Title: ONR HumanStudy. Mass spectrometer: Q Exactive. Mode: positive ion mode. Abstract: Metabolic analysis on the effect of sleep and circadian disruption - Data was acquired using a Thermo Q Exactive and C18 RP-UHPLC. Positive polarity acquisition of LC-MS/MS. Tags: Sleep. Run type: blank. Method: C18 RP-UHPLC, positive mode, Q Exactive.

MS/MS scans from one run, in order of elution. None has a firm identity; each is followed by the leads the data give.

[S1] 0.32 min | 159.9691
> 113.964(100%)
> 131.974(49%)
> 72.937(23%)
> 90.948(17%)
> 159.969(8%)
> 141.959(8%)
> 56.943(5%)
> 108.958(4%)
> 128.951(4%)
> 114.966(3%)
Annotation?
Reads as inorganic or metal-containing ion. (p = 0.80)

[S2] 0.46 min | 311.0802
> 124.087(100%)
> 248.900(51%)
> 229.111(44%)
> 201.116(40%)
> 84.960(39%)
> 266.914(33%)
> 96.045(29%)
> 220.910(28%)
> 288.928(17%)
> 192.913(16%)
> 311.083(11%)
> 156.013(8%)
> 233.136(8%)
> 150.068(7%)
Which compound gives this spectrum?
No annotation.

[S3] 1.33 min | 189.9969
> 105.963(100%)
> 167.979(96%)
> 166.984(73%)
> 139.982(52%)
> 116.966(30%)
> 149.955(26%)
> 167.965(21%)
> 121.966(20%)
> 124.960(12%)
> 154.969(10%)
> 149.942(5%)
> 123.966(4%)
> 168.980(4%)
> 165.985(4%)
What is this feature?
Reads as inorganic or metal-containing ion. (p = 0.80)
